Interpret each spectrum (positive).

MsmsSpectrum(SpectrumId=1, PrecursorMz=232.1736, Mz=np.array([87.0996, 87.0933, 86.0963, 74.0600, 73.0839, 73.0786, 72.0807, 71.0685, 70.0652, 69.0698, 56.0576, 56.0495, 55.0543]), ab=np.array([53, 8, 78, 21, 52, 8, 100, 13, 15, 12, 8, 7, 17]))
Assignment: Tentatively ValylIsoleucine, CCC(C)C(NC(=O)C(N)C(C)C)C(=O)O or a related isomer (C11H22N2O3, [M+H]+). Class: Carboxylic acids and derivatives. The selected precursor is its M+1 isotope peak. Eluted at 6.2 min. CE 50.

MsmsSpectrum(SpectrumId=2, PrecursorMz=378.2021, ChargeState="1+", Mz=np.array([289.2274, 279.1337, 245.0920, 235.1433, 203.0816, 183.8855, 175.0868, 136.0755, 130.0653, 126.0917, 119.0498, 116.0703, 100.9961, 91.0540, 86.0967, 72.0807, 70.0650, 56.9515]), ab=np.array([7, 8, 13, 11, 17, 7, 10, 100, 10, 10, 8, 53, 7, 40, 7, 73, 53, 6]), annotation=["", "C14H19N2O4+", "C13H13N2O3+", "C13H19N2O2+", "C11H11N2O2+", "", "C10H11N2O+", "C8H10NO+", "C9H8N+", "C7H12NO+", "C8H7O+", "C5H10NO2+", "", "C7H7+", "C5H12N+", "C4H10N+", "C4H8N+", ""])
Assignment: Tentatively Val-Tyr-Pro, CC(C)C(N)C(=O)NC(Cc1ccc(O)cc1)C(=O)N1CCCC1C(=O)O or a related isomer (C19H27N3O5, [M+H]+). Class: Carboxylic acids and derivatives. Eluted at 6.2 min. CE 50.
Structure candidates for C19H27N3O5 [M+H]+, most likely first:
- Val-Tyr-Pro, CC(C)C(N)C(=O)NC(Cc1ccc(O)cc1)C(=O)N1CCCC1C(=O)O, p=0.51
- Tyr-Val-Pro, CC(C)C(NC(=O)C(N)Cc1ccc(O)cc1)C(=O)N1CCCC1C(=O)O, p=0.05
- not listed, p=0.44

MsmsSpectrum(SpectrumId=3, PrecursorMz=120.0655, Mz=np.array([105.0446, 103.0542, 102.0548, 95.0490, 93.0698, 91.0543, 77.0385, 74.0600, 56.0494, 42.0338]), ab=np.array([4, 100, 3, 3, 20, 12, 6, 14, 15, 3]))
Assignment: Ion formula C4H10NO3+; adduct and structure open. The spectrum may be mixed. Eluted at 6.1 min. CE 50.

MsmsSpectrum(SpectrumId=4, PrecursorMz=233.1494, ChargeState="1+", Mz=np.array([187.1443, 132.1019, 101.0711, 86.0964, 84.0443, 74.0600, 58.0650, 57.0335, 56.0494]), ab=np.array([6, 13, 2, 32, 3, 100, 4, 5, 24]), annotation=["C9H19N2O2+", "C6H14NO2+", "", "C5H12N+", "", "C3H8NO+", "C3H8N+", "C3H5O+", "C3H6N+"])
Assignment: Ion C10H21N2O4+, likely [M+H]+ of C10H20N2O4; structure open. Class: Carboxylic acids and derivatives. Eluted at 6.1 min. CE 50.
Structure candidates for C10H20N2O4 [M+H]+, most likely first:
- Threonylleucine, CC(C)CC(NC(=O)C(N)C(C)O)C(=O)O, p=0.30
- Thr-Ile, CCC(C)C(NC(=O)C(N)C(C)O)C(=O)O, p=0.10
- not listed, p=0.60

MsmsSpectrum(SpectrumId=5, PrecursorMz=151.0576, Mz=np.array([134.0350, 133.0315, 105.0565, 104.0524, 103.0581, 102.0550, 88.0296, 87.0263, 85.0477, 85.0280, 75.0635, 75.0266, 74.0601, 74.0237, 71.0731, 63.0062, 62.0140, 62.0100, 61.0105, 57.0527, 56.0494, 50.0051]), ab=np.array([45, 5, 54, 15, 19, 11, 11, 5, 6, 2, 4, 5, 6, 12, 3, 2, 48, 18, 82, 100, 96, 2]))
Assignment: Small ions: 74.0601 C3H8NO+, 74.0237 C2H4NO2+, 56.0494 C3H6N+. No confident formula. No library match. The spectrum may be mixed. Eluted at 6.2 min. CE 50.

MsmsSpectrum(SpectrumId=6, PrecursorMz=348.2029, ChargeState="1+", Mz=np.array([201.1237, 173.1285, 155.1182, 150.0585, 133.0324, 129.1025, 128.1070, 112.1123, 110.0968, 104.0530, 101.0709, 96.0805, 86.0964, 84.0443, 74.0600, 72.0807, 70.0652, 61.0106, 58.0652, 56.0495, 55.0543]), ab=np.array([3, 100, 2, 9, 4, 7, 25, 3, 6, 7, 25, 2, 2, 9, 42, 77, 6, 4, 6, 22, 6]), annotation=["", "C8H17N2O2+", "", "", "", "C6H13N2O+", "C7H14NO+", "", "C7H12N+", "", "C4H9N2O+", "", "", "C4H6NO+", "C3H8NO+", "C4H10N+", "C4H8N+", "", "C3H8N+", "C3H6N+", "C4H7+"])
Assignment: Ion formula C17H26N5O3+; adduct and structure open. This scan alone may not settle the call. Eluted at 6.2 min. CE 50.

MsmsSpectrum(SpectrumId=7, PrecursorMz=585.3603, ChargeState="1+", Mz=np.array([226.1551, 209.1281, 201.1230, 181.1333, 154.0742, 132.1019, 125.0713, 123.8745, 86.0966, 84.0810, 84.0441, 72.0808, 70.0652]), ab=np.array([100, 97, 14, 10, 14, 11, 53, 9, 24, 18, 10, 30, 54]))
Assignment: Tentative formulas, best first: C27H49N6O8+, score 0.82. Top candidate: [M+H]+ of C27H48N6O8. If C27H49N6O8+: assigned ions: 226.1551 C11H20N3O2+, 209.1281 C11H17N2O2+, 201.1230 C9H17N2O3+, 181.1333 C10H17N2O+, 132.1019 C6H14NO2+, 125.0713 C6H9N2O+, 86.0966 C5H12N+, 84.0810 C5H10N+, 84.0441 C4H6NO+, 72.0808 C4H10N+, 70.0652 C4H8N+. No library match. Eluted at 6.2 min. CE 50.

MsmsSpectrum(SpectrumId=8, PrecursorMz=388.1304, ChargeState="1+", Mz=np.array([84.0811, 72.0806, 71.0687, 70.0651]), ab=np.array([50, 27, 36, 100]), annotation=["C5H10N+", "C4H10N+", "", "C4H8N+"])
Assignment: Tentatively Thr-Val-Met, CSCCC(NC(=O)C(NC(=O)C(N)C(C)O)C(C)C)C(=O)O or a related isomer (C14H27N3O5S, [M+K]+). Class: Carboxylic acids and derivatives. Another ion of the same compound would help confirm this. Eluted at 6.1 min. CE 50.

MsmsSpectrum(SpectrumId=9, PrecursorMz=398.1687, Mz=np.array([213.9573, 130.0665, 121.8406, 97.9995, 86.0967, 70.0649]), ab=np.array([17, 17, 20, 16, 16, 100]), annotation=["", "", "", "C2H5KNO+", "C5H12N+", "C4H8N+"])
Assignment: Tentatively Glu-Val-Leu, CC(C)CC(NC(=O)C(NC(=O)C(N)CCC(=O)O)C(C)C)C(=O)O or a related isomer (C16H29N3O6, [M+K]+). Another ion of the same compound would help confirm this. Eluted at 6.2 min. CE 50.

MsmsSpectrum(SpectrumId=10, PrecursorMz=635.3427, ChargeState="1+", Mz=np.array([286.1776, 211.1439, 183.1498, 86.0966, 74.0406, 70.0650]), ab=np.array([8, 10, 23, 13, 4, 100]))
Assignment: Small ions: 86.0966 C5H12N+, 70.0650 C4H8N+. Often a marker: 70.0650 (proline immonium); isomers are possible. No confident formula. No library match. Eluted at 6.2 min. CE 50.

MsmsSpectrum(SpectrumId=11, PrecursorMz=245.1858, Mz=np.array([181.0973, 86.0964, 86.0601, 72.0808, 70.0651, 69.0699]), ab=np.array([3, 100, 6, 2, 15, 6]), annotation=["", "C5H12N+", "C4H8NO+", "", "C4H8N+", "C5H9+"])
Assignment: Tentatively H-Leu-Ile-OH, CCC(C)C(NC(=O)C(N)CC(C)C)C(=O)O or a related isomer (C12H24N2O3, [M+H]+). Eluted at 6.2 min. CE 50.

MsmsSpectrum(SpectrumId=12, PrecursorMz=344.1040, Mz=np.array([290.9642, 185.2087, 86.0963, 84.0803, 72.0808, 71.0685, 70.0650]), ab=np.array([7, 6, 54, 8, 20, 16, 100]), annotation=["", "", "C5H12N+", "C5H10N+", "C4H10N+", "", "C4H8N+"])
Assignment: Ion C12H23KN3O4S+, likely [M+K]+ of C12H23N3O4S; structure open. Class: Carboxylic acids and derivatives. Another ion of the same compound would help confirm this. Eluted at 6.2 min. CE 50.

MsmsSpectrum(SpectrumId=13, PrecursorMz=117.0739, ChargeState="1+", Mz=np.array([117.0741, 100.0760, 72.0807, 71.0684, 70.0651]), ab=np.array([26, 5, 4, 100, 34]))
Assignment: Ion formula C5H10NO2+; adduct and structure open. The selected precursor is its M+1 isotope peak. Eluted at 6.2 min. CE 50.

MsmsSpectrum(SpectrumId=14, PrecursorMz=233.1495, ChargeState="1+", Mz=np.array([187.1439, 132.1019, 101.0711, 86.0963, 84.0443, 74.0599, 58.0650, 57.0334, 56.0494]), ab=np.array([6, 13, 2, 28, 3, 100, 5, 4, 22]), annotation=["C9H19N2O2+", "C6H14NO2+", "", "C5H12N+", "", "C3H8NO+", "C3H8N+", "C3H5O+", "C3H6N+"])
Assignment: Ion C10H21N2O4+, likely [M+H]+ of C10H20N2O4; structure open. Class: Carboxylic acids and derivatives. Eluted at 6.2 min. CE 50.
Structure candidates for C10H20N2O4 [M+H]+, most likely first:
- Threonylleucine, CC(C)CC(NC(=O)C(N)C(C)O)C(=O)O, p=0.30
- Thr-Ile, CCC(C)C(NC(=O)C(N)C(C)O)C(=O)O, p=0.10
- not listed, p=0.60

MsmsSpectrum(SpectrumId=15, PrecursorMz=511.2872, ChargeState="1+", Mz=np.array([382.1790, 336.1731, 269.0946, 250.1542, 244.1293, 187.1074, 183.1493, 155.0814, 154.8351, 127.0866, 126.0317, 116.1076, 110.0707, 86.0965, 70.0650]), ab=np.array([9, 7, 5, 5, 8, 16, 5, 29, 3, 49, 2, 2, 2, 9, 100]), annotation=["", "", "", "C13H20N3O2+", "C10H18N3O4+", "C8H15N2O3+", "C10H19N2O+", "C7H11N2O2+", "", "C6H11N2O+", "", "", "", "C5H12N+", "C4H8N+"])
Assignment: Ion formula probably C23H39N6O7+. The spectrum may be mixed. Eluted at 6.2 min. CE 50.
Structure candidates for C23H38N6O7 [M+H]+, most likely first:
- CC(C)CC(NC(=O)C1CCCN1C(=O)CN)C(=O)NCC(=O)N1CCCC1C(=O)NC(C)C(=O)O (in silico), p=0.10
- not listed, p=0.90

MsmsSpectrum(SpectrumId=16, PrecursorMz=350.1745, ChargeState="1+", Mz=np.array([249.1287, 201.1233, 173.1284, 155.1183, 150.0585, 133.0322, 129.1022, 128.1070, 112.1122, 112.0760, 110.0963, 104.0527, 101.0709, 96.0811, 84.0444, 74.0600, 73.0398, 72.0807, 61.0107, 58.0651, 56.0494, 55.0541]), ab=np.array([2, 4, 100, 3, 7, 4, 6, 20, 2, 3, 8, 5, 24, 2, 8, 38, 3, 73, 4, 6, 19, 5]), annotation=["", "C9H17N2O3+", "C8H17N2O2+", "", "C5H12NO2S+", "", "C6H13N2O+", "C7H14NO+", "", "", "C7H12N+", "C4H10NS+", "C4H9N2O+", "", "C4H6NO+", "C3H8NO+", "", "C4H10N+", "", "C3H8N+", "C3H6N+", "C4H7+"])
Assignment: Tentatively Thr-Val-Met, CSCCC(NC(=O)C(NC(=O)C(N)C(C)O)C(C)C)C(=O)O or a related isomer (C14H27N3O5S, [M+H]+). Class: Carboxylic acids and derivatives. Eluted at 6.1 min. CE 50.
Structure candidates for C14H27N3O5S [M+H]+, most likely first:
- Thr-Val-Met, CSCCC(NC(=O)C(NC(=O)C(N)C(C)O)C(C)C)C(=O)O, p=0.68
- Val-Thr-Met, CSCCC(NC(=O)C(NC(=O)C(N)C(C)C)C(C)O)C(=O)O, p=0.05
- not listed, p=0.27

MsmsSpectrum(SpectrumId=17, PrecursorMz=247.1110, ChargeState="1+", Mz=np.array([247.1106, 70.0650]), ab=np.array([2, 100]), annotation=["C10H19N2O3S+ (precursor)", "C4H8N+"])
Assignment: [M+H]+ of C10H18N2O3S; probably Methionylproline, CSCCC(N)C(=O)N1CCCC1C(=O)O or a near isomer. Class: Carboxylic acids and derivatives. Eluted at 6.2 min. CE 50.
Structure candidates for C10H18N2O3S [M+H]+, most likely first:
- Methionylproline, CSCCC(N)C(=O)N1CCCC1C(=O)O, p=0.72
- Prolyl-Methionine, CSCCC(NC(=O)C1CCCN1)C(=O)O, p=0.04
- not listed, p=0.24

MsmsSpectrum(SpectrumId=18, PrecursorMz=360.2127, ChargeState="1+", Mz=np.array([215.1395, 201.1235, 197.1287, 186.0917, 185.1654, 183.1129, 156.1022, 155.1178, 138.0915, 132.1019, 129.0660, 118.0862, 102.0549, 91.0544, 86.0964, 84.0443, 72.0807, 69.0699, 56.0494, 55.0543]), ab=np.array([8, 35, 7, 3, 4, 35, 8, 3, 12, 18, 4, 5, 23, 2, 78, 44, 100, 5, 4, 7]), annotation=["C10H19N2O3+", "C9H17N2O3+", "C10H17N2O2+", "", "C10H21N2O+", "C9H15N2O2+", "C8H14NO2+", "", "C8H12NO+", "C6H14NO2+", "", "C5H12NO2+", "C4H8NO2+", "", "C5H12N+", "C4H6NO+", "C4H10N+", "C5H9+", "", "C4H7+"])
Assignment: Tentatively Glu-Val-Leu, CC(C)CC(NC(=O)C(NC(=O)C(N)CCC(=O)O)C(C)C)C(=O)O or a related isomer (C16H29N3O6, [M+H]+). Class: Polypeptides. Eluted at 6.2 min. CE 50.
Structure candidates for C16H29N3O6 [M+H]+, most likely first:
- Glu-Val-Ile, CCC(C)C(NC(=O)C(NC(=O)C(N)CCC(=O)O)C(C)C)C(=O)O, p=0.30
- Glu-Val-Leu, CC(C)CC(NC(=O)C(NC(=O)C(N)CCC(=O)O)C(C)C)C(=O)O, p=0.10
- not listed, p=0.60

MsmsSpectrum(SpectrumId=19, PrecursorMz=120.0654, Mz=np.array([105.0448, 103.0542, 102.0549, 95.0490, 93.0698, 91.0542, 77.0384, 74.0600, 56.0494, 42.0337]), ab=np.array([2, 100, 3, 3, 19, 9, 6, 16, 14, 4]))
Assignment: Ion formula C4H10NO3+; adduct and structure open. The spectrum may be mixed. Eluted at 6.2 min. CE 50.

MsmsSpectrum(SpectrumId=20, PrecursorMz=414.2348, ChargeState="1+", Mz=np.array([244.1297, 187.1077, 162.0444, 155.0816, 143.1184, 127.0866, 96.8730, 84.0809, 72.0806, 70.0650]), ab=np.array([10, 25, 3, 23, 9, 28, 2, 2, 18, 100]), annotation=["C10H18N3O4+", "C8H15N2O3+", "", "C7H11N2O2+", "C7H15N2O+", "C6H11N2O+", "", "", "C4H10N+", "C4H8N+"])
Assignment: Tentatively CC(N)C(=O)NC(C(=O)NCC(=O)N1CCCC1C(=O)NC(C)C(=O)O)C(C)C or a related isomer (C18H31N5O6, [M+H]+). Class: Polypeptides. Eluted at 6.2 min. CE 50.
Structure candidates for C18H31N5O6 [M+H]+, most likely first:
- CC(N)C(=O)NC(C(=O)NCC(=O)N1CCCC1C(=O)NC(C)C(=O)O)C(C)C, p=0.39
- CC(NC(=O)C1CCCN1C(=O)CNC(=O)C(C)NC(=O)C(N)C(C)C)C(=O)O (in silico), p=0.03
- not listed, p=0.58

MsmsSpectrum(SpectrumId=21, PrecursorMz=247.1109, ChargeState="1+", Mz=np.array([116.0704, 70.0650, 56.0494]), ab=np.array([3, 100, 2]), annotation=["", "C4H8N+", ""])
Assignment: [M+H]+ of C10H18N2O3S; probably Methionylproline, CSCCC(N)C(=O)N1CCCC1C(=O)O or a near isomer. Class: Carboxylic acids and derivatives. Eluted at 6.2 min. CE 50.
Structure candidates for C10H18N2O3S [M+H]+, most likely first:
- Methionylproline, CSCCC(N)C(=O)N1CCCC1C(=O)O, p=0.73
- Prolyl-Methionine, CSCCC(NC(=O)C1CCCN1)C(=O)O, p=0.04
- not listed, p=0.23

MsmsSpectrum(SpectrumId=22, PrecursorMz=372.1562, Mz=np.array([372.1570, 328.1312, 241.1168, 197.0899, 188.1976, 172.0405, 148.0762, 84.0802, 70.0652]), ab=np.array([98, 54, 100, 33, 18, 38, 30, 36, 51]), annotation=["C14H27N3NaO5S+ (precursor)", "", "", "C7H14N2NaO3+", "", "C5H11NNaO2S+", "C9H10NO+", "C5H10N+", "C4H8N+"])
Assignment: Ion C14H27N3NaO5S+, likely [M+Na]+ of C14H27N3O5S; structure open. Eluted at 6.2 min. CE 50.
Structure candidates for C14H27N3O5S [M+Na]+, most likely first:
- Thr-Val-Met, CSCCC(NC(=O)C(NC(=O)C(N)C(C)O)C(C)C)C(=O)O, p=0.08
- Val-Thr-Met, CSCCC(NC(=O)C(NC(=O)C(N)C(C)C)C(C)O)C(=O)O, p=0.04
- not listed, p=0.88

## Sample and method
Sample origin: Escherichia coli
Mass spectrometer: Thermo Orbitrap Exploris 240
Strain: clinical isolate
Time: 2 h
Material: culture supernatant
Dose: 4x MIC
Dataset: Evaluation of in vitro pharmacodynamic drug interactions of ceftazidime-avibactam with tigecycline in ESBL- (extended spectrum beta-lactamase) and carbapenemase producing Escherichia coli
